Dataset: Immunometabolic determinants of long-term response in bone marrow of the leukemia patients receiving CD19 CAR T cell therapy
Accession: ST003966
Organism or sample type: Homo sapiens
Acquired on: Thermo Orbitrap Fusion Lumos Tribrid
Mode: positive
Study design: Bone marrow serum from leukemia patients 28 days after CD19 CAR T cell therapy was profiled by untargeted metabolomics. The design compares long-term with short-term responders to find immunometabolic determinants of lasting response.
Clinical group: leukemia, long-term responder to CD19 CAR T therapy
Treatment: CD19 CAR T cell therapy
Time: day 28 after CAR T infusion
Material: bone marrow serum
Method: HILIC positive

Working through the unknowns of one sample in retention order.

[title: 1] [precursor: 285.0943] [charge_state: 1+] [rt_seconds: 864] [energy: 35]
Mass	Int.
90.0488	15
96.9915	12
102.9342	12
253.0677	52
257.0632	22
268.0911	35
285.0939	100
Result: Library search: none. No formula scored well. Neutral losses: C2H4 to 257.0632, CH4O to 253.0677.

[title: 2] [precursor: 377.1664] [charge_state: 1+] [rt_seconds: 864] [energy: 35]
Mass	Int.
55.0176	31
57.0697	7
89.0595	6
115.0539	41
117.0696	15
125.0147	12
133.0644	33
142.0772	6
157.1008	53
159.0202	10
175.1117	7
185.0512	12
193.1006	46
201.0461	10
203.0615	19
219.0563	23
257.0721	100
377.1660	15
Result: Tentative composition C24H26O2P+.

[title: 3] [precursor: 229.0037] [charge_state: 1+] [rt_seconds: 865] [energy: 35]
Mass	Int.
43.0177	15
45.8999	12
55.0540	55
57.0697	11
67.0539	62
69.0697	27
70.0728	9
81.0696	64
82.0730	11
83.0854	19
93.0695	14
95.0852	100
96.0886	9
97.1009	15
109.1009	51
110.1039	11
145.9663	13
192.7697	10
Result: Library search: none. No formula scored well.

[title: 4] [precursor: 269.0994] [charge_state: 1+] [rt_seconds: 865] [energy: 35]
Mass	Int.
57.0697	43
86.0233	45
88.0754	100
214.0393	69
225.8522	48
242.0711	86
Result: Ion formula C17H17OS+; adduct and structure open. This scan alone may not settle the call. Some main peaks are unassigned, so the spectrum may be mixed.

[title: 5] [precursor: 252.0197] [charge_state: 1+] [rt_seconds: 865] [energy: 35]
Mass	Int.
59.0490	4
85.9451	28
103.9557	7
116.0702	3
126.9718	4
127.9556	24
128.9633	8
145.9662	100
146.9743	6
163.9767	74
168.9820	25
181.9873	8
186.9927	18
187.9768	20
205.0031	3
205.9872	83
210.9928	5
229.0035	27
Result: Likely inorganic or metal-containing ion.

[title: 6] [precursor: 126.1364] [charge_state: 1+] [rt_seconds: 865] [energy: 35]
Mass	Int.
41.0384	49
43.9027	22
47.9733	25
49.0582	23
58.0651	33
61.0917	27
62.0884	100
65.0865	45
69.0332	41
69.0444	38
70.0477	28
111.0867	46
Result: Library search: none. No formula scored well.

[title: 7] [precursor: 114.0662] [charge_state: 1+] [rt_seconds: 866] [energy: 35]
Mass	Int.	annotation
41.0384	15	C3H5+ (loss of CH3N3O)
42.0337	5	C2H4N+ (loss of C2H4N2O)
43.0289	5
43.0541	8	C3H7+ (loss of CHN3O)
44.0129	27	CH2NO+ (loss of C3H6N2)
44.0493	100	C2H6N+ (loss of C2H2N2O)
55.0177	9	C3H3O+ (loss of CH5N3)
55.0540	11
58.0649	4
65.0894	4
67.0540	4
69.0696	15
72.0442	4	C3H6NO+ (loss of CH2N2)
79.0539	16
84.0805	8
86.0712	4	C3H8N3+ (loss of CO)
96.0805	8
114.0658	25	C4H8N3O+ (precursor)
Result: [M+H]+ of C4H7N3O; a weak lead is Creatinine, CN1CC(=O)NC1=N or something close to it. The spectrum may be mixed.
Candidates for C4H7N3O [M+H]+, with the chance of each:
32% Creatinine, CN1CC(=O)NC1=N
68% other

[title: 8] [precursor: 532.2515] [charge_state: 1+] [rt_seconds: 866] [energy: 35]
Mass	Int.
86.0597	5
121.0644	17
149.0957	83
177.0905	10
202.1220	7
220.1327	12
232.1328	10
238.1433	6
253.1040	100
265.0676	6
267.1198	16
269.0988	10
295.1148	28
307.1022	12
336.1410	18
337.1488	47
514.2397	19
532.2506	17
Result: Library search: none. Candidate ion formulas, none certain: C26H39NNaO9+ (97% of fragment height). If right, neutral C26H39NO9, [M+Na]+. Under C26H39NNaO9+: assigned ions: 514.2397 C26H37NNaO8+, 337.1488 C14H25O9+, 336.1410 C15H23NNaO6+, 307.1022 C12H19O9+, 295.1148 C13H20NaO6+, 269.0988 C11H18NaO6+, 267.1198 C12H20NaO5+, 265.0676 C11H14NaO6+, 253.1040 C11H18NaO5+, 238.1433 C13H20NO3+, 232.1328 C14H18NO2+, 220.1327 C13H18NO2+, 202.1220 C13H16NO+, 177.0905 C11H13O2+, 149.0957 C10H13O+, 121.0644 C8H9O+, 86.0597 C4H8NO+. Neutral losses: H2O to 514.2397.
